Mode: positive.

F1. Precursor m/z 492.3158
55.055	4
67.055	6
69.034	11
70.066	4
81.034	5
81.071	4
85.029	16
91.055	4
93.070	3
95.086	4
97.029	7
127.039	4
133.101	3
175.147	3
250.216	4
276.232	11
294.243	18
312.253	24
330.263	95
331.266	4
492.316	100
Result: Precursor loses C6H10O5 to 330.263, C6H12O6 to 312.253. C24H46NO9+; most likely C24H45NO9 as [M+H]+. No structure assigned. Energy setting: 27.5.

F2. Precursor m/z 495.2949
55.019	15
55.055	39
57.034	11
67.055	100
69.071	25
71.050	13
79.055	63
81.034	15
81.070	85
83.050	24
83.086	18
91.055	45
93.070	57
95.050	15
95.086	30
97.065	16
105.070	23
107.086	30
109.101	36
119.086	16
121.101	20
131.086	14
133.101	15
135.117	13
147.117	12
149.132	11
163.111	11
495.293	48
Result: Tentative composition C27H43O8+. Energy setting: 27.5.

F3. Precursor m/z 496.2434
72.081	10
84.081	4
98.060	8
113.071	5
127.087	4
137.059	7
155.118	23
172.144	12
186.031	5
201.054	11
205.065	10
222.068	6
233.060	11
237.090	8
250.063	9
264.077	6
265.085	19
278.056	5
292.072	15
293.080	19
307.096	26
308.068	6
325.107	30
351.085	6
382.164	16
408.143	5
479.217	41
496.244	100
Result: Precursor loses NH3 to 479.217. C27H34N3O6+; most likely C27H33N3O6 as [M+H]+. No structure assigned. Energy setting: 27.5.

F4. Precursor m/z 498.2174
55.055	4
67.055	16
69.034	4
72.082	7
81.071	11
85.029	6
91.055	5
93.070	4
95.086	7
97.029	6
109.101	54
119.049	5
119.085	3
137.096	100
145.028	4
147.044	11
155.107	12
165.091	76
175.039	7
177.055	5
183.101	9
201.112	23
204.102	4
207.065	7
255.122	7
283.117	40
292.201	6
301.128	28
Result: Tentative composition C20H36NO13+. Energy setting: 27.5.

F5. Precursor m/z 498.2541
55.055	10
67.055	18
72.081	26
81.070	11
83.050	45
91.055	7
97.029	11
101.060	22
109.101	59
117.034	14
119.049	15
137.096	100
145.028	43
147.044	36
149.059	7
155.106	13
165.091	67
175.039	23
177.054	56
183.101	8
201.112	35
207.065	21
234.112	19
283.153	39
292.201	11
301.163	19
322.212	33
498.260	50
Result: By mass alone: 137.096 C9H13O+, 109.101 C8H13+, 101.060 C5H9O2+, 83.050 C5H7O+, 72.081 C4H10N+. No confident formula. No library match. Energy setting: 27.5.

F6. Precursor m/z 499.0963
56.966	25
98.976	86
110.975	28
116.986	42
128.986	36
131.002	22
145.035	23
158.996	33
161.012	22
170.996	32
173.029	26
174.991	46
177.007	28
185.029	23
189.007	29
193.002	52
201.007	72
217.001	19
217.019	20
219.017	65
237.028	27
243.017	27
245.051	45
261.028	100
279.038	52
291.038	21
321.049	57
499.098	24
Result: Precursor loses C12H20O10 to 174.991. Ranked ion formulas (unconfirmed): C14H29O15P2+ (96% of fragment height). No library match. Energy setting: 27.5.

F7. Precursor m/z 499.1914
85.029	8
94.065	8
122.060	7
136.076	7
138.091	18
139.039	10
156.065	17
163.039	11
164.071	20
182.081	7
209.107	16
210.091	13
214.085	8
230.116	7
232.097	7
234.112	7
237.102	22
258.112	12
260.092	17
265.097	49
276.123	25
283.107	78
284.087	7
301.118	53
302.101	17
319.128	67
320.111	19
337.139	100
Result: Precursor loses C6H10O5 to 337.139, C6H12O6 to 319.128. By mass alone: 156.065 C7H10NO3+, 139.039 C7H7O3+, 138.091 C8H12NO+, 94.065 C6H8N+, 85.029 C4H5O2+. Ranked ion formulas (unconfirmed): C22H31N2O11+ (91% of fragment height). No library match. Energy setting: 27.5.

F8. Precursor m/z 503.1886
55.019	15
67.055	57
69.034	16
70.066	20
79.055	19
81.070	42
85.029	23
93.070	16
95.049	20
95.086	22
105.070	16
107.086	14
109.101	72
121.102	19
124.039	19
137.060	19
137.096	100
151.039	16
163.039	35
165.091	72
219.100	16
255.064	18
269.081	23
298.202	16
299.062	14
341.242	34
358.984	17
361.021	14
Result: By mass alone: 137.096 C9H13O+, 109.101 C8H13+, 95.086 C7H11+, 85.029 C4H5O2+, 81.070 C6H9+. Ranked ion formulas (unconfirmed): C21H31N2O12+ (80% of fragment height). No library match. Energy setting: 27.5.

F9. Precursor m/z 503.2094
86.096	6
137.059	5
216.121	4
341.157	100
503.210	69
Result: Precursor loses C6H10O5 to 341.157. By mass alone: 86.096 C5H12N+. No confident formula. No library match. Energy setting: 27.5.

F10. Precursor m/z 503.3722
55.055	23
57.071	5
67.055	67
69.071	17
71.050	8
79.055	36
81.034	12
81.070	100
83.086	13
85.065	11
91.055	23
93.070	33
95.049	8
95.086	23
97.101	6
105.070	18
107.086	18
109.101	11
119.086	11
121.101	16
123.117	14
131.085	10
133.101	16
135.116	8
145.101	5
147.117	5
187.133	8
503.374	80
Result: Tentative composition C31H51O5+. Energy setting: 27.5.

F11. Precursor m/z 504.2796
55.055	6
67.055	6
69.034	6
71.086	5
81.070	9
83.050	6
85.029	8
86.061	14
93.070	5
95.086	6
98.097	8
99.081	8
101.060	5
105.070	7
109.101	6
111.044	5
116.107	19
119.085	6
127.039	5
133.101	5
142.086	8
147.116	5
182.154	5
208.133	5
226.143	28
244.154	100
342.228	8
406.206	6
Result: Tentative composition C24H42NO10+. Energy setting: 27.5.

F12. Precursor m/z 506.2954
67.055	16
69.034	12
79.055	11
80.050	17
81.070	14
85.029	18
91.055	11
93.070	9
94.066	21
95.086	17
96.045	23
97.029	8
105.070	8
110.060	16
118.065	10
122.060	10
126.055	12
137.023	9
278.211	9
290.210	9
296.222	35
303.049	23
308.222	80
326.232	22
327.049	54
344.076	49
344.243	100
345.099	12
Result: Precursor loses C6H10O5 to 344.243, C6H12O6 to 326.232. Tentative composition C24H44NO10+. Energy setting: 27.5.

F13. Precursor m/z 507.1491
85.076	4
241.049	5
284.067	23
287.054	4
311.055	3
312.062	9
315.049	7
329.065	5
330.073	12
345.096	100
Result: Precursor loses C6H10O5 to 345.096. [M+H]+ of C24H26O12; a weak lead is COc1cc(OC)c2c(=O)c(OC)c(-c3ccc(O)c(OC4OC(CO)C(O)C(O)C4O)c3)oc2c1 or something close to it. Energy setting: 27.5.

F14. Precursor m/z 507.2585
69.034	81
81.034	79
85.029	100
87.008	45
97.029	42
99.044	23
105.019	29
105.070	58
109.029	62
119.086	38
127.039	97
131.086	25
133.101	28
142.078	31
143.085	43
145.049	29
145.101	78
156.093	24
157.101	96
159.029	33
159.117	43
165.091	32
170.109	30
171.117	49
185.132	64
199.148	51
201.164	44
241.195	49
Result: Tentative composition C27H39O9+. Energy setting: 27.5.

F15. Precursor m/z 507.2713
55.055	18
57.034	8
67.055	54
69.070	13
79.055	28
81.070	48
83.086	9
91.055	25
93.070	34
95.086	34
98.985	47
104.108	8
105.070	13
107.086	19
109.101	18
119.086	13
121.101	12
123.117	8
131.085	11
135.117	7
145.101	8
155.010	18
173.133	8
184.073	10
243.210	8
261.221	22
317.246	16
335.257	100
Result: Likely the lipid LPG 18:3 (C24H43O9P, [M+H]+). Energy setting: 27.5.

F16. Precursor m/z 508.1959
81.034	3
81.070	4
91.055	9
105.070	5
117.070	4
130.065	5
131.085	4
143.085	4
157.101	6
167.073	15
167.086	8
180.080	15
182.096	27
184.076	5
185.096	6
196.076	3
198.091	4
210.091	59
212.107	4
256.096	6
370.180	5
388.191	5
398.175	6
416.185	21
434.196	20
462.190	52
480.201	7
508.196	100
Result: Precursor loses CO to 480.201, CH2O2 to 462.190, C2H2O3 to 434.196. Tentative composition C28H30NO8+. Energy setting: 27.5.

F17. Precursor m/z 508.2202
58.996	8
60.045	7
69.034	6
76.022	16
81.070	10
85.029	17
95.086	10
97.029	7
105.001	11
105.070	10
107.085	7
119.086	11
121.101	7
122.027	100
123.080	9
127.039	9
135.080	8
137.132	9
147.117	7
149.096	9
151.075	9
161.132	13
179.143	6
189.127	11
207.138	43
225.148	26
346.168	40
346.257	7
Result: Precursor loses C6H10O5 to 346.168. C22H38NO10S+; most likely C22H37NO10S as [M+H]+. No structure assigned. Energy setting: 27.5.

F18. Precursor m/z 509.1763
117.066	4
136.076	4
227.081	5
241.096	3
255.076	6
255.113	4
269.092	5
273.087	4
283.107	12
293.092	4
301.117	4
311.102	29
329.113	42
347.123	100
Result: Precursor loses C6H10O5 to 347.123, C6H12O6 to 329.113. C23H29N2O11+; most likely C23H28N2O11 as [M+H]+. No structure assigned. Energy setting: 27.5.

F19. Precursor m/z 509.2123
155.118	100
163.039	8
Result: By mass alone: 155.118 C8H15N2O+. Ranked ion formulas (unconfirmed): C24H33N2O10+ (100% of fragment height). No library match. Energy setting: 27.5.

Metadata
Species named by the depositors: Dioscorea bulbifera
Acquired on: Q Exactive
Project: Reference metabolome of Dioscorea bulbifera, several tissues, redundant spectra removed
